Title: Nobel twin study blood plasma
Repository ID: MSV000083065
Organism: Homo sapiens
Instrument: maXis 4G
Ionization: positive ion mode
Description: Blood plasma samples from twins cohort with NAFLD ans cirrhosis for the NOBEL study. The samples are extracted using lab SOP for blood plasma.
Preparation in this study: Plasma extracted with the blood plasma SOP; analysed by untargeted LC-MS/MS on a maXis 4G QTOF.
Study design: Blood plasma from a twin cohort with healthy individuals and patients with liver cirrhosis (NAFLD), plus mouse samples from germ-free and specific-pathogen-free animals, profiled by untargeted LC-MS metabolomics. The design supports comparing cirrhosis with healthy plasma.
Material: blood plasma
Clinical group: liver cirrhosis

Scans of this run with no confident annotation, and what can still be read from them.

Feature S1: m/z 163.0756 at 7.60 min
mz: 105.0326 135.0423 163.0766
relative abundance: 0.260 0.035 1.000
assignment: [C7H5O+] - [precursor]
Identity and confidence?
Likely formula C10H10O2 ([M+H]+, ion C10H11O2+). A better scan would help confirm this.
Candidates for C10H10O2 [M+H]+, with the chance of each: Benzoylacetone, CC(=O)CC(=O)c1ccccc1, p=37% | 1-(7-methoxycyclohepta-1,3,4,6-tetraen-1-yl)ethanone, COC1=CC=C=CC=C1C(C)=O, p=13% | Allyl benzoate, C=CCOC(=O)c1ccccc1, p=9% | something else, p=41%

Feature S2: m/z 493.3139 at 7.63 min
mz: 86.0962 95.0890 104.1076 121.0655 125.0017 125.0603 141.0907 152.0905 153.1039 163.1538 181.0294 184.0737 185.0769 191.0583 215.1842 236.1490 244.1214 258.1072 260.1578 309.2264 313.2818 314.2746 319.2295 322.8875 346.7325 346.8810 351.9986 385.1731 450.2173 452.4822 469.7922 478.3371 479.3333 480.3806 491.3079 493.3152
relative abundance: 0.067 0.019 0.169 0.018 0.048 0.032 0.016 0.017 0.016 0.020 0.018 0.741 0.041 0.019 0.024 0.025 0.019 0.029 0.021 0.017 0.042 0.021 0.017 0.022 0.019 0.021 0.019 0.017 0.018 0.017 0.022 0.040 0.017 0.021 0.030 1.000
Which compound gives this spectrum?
Low-mass fragments fit 104.1076 C5H14NO+, 86.0962 C5H12N+. Formula: undetermined. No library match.

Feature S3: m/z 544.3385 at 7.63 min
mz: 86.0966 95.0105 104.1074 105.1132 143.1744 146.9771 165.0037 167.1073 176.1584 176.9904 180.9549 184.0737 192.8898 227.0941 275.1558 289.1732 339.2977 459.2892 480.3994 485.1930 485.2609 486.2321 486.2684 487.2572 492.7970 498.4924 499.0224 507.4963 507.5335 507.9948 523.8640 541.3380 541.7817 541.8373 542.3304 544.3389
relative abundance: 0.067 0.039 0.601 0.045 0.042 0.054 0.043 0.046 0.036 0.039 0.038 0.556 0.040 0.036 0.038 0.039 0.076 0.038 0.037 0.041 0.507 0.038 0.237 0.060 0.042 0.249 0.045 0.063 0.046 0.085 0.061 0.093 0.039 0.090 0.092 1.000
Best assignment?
Tentatively the lipid LPC 20:4 (C28H50NO7P, [M+H]+).

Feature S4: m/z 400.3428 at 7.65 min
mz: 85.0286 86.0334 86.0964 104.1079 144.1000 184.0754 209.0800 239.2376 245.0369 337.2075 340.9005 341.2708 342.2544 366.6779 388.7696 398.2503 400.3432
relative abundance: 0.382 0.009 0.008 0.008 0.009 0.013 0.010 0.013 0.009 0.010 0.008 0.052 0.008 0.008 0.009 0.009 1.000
assignment: [C4H5O2+] - - - - - - - - - - - - - - - [precursor]
Annotation?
Composition C23H46NO4+; not identified further. Class: Fatty Acyls. A better scan would help confirm this.

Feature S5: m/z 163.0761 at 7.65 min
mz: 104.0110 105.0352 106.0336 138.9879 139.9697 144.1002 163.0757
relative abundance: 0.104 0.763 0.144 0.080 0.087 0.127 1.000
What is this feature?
Ion formula probably C10H11O2+. A better scan would help confirm this.

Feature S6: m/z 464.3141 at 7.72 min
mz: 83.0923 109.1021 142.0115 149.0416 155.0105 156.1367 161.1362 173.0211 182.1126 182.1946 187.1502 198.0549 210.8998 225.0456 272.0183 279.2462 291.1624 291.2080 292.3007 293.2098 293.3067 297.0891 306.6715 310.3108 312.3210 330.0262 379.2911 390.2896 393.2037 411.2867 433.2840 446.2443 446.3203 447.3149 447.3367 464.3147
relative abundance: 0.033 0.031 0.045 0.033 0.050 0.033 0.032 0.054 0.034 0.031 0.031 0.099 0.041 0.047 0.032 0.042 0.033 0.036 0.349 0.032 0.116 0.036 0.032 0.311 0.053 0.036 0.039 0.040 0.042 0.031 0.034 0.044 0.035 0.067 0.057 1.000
assignment: - [C8H13+] - - [C3H8O5P+] - - [C3H10O6P+] - - - - - - - - - [C15H32O3P+] [C20H38N+] - - - - [C20H40NO+] - - - - - [C20H44O6P+] - - - - - [precursor]
Identity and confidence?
Tentatively the lipid LPE O-18:2 (C23H46NO6P, [M+H]+).

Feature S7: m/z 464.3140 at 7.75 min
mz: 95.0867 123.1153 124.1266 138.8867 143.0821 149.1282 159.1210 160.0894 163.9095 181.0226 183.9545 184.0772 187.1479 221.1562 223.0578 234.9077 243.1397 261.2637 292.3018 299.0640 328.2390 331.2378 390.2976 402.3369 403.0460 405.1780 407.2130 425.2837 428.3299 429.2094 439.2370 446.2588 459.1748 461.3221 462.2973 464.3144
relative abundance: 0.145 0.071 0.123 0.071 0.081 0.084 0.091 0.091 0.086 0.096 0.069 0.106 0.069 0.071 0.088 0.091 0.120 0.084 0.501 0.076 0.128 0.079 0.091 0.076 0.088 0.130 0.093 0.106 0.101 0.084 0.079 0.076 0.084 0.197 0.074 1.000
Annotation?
Composition C23H47NO6P+; not identified further. A better scan would help confirm this.

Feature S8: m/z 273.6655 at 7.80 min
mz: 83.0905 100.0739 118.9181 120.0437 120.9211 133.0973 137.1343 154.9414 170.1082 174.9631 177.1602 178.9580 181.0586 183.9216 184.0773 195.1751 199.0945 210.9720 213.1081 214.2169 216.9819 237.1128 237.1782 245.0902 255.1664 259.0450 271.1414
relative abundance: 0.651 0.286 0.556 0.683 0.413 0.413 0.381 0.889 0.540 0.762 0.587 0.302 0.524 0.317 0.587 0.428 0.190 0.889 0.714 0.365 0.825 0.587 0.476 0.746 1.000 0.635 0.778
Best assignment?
Likely inorganic or metal-containing ion. A better scan would help confirm this.

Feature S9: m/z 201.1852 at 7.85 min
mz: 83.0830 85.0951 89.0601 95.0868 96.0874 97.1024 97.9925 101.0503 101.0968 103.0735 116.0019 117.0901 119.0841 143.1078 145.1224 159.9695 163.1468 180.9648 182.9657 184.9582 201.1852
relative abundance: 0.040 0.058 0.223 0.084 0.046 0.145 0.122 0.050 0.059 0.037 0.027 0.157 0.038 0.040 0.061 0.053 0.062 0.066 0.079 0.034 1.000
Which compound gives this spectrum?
Composition C12H25O2+; not identified further.

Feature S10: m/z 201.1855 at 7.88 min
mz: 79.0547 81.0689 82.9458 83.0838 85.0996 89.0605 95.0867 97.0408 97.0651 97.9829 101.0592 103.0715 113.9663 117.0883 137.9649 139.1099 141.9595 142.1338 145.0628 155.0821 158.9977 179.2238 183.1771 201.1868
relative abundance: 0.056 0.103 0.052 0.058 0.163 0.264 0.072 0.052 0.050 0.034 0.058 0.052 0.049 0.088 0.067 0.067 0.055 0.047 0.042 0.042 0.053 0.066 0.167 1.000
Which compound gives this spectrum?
Low-mass fragments fit 89.0605 C4H9O2+. Formula: undetermined. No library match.

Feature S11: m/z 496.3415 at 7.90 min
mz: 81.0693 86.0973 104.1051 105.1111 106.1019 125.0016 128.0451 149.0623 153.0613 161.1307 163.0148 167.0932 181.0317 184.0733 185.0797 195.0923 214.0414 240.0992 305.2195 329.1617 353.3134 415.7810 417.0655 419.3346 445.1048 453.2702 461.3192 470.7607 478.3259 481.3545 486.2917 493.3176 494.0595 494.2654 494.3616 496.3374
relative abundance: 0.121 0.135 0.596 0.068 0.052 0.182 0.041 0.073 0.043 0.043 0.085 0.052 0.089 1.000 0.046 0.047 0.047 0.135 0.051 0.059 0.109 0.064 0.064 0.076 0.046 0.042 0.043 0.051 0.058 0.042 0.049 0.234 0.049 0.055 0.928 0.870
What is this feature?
Composition C24H51NO7P+; not identified further. A better scan would help confirm this.

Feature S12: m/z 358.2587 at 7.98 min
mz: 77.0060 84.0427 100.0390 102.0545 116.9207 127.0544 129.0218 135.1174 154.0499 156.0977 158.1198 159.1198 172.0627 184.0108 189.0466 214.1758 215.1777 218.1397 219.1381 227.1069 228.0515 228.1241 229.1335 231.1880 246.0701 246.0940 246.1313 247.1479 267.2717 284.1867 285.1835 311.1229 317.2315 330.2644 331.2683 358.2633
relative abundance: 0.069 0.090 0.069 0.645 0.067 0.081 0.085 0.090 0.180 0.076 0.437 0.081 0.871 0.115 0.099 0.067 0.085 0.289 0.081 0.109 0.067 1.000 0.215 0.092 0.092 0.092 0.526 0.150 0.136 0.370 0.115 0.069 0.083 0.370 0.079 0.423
assignment: - - [C4H6NO2+] [C4H8NO2+] - [C10H7+] - [C10H15+] [C7H8NO3+] - - - - - - - - [C10H20NO4+] - - - [C11H18NO4+] - - - - - - - [C15H26NO4+] - - [C17H33O5+] [C18H36NO4+] - [precursor]
Identity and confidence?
Ion formula probably C19H36NO5+.
Candidates for C19H35NO5 [M+H]+, with the chance of each: CC(C)C(C)C(=O)NC(CCC(=O)OC(C)(C)C)C(=O)OC(C)(C)C, p=14% | something else, p=86%

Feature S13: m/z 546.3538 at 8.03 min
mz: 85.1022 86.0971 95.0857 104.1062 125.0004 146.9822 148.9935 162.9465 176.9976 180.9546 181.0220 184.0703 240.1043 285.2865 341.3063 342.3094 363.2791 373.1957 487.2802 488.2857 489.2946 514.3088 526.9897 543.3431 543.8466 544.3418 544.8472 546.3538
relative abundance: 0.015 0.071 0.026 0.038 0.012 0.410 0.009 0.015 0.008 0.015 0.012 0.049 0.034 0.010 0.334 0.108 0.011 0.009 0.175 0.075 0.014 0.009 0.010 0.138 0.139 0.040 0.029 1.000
assignment: - [C5H12N+] [C7H11+] [C5H14NO+] - [C2H5NaO4P+] - - - - - - - - [C21H41O3+] - - - [C23H45NaO7P+] - - - - - - - - [precursor]
Annotation?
Likely the lipid LPC 18:0 (C26H54NO7P, [M+Na]+).

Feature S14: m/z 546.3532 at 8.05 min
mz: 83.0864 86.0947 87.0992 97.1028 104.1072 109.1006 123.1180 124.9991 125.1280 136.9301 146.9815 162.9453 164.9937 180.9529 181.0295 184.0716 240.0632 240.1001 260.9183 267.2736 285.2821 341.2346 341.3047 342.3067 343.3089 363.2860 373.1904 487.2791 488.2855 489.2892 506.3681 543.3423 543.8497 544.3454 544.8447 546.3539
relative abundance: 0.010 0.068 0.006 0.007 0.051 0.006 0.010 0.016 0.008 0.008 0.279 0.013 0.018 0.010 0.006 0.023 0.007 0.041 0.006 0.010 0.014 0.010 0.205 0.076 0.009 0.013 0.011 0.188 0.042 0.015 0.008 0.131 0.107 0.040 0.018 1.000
assignment: - - - - [C5H14NO+] - - - - - [C2H5NaO4P+] - - - - - - - - - - - [C21H41O3+] - - [C21H40NaO3+] - [C23H45NaO7P+] - - - - - - - [precursor]
What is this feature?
Likely the lipid LPC 18:0 (C26H54NO7P, [M+Na]+).

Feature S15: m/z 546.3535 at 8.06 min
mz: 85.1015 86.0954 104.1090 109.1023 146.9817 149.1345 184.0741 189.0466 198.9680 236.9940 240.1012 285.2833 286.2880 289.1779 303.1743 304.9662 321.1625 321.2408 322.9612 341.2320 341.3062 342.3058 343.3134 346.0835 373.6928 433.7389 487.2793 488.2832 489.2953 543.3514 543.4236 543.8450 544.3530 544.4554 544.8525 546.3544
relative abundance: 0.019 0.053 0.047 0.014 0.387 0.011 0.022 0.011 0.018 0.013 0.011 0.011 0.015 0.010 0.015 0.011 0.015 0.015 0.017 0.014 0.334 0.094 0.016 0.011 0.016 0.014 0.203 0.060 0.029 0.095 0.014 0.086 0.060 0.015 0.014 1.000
assignment: [C6H13+] - - - [C2H5NaO4P+] - - - - - - - - - - - - - - - [C21H41O3+] - - - - - [C23H45NaO7P+] - [C23H47NaO7P+] - - - - - - [precursor]
Annotation?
Likely the lipid LPC 18:0 (C26H54NO7P, [M+Na]+).

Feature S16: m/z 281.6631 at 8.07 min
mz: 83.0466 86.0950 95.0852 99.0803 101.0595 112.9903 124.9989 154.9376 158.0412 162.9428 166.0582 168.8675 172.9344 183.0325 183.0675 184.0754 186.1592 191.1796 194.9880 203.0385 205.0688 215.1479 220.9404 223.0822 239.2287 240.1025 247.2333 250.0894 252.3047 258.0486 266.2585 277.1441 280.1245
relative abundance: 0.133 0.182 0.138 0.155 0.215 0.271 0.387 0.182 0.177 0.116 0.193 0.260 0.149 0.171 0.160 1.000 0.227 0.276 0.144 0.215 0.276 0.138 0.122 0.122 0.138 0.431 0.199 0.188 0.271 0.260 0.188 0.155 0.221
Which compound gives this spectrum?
Formula: undetermined. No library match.
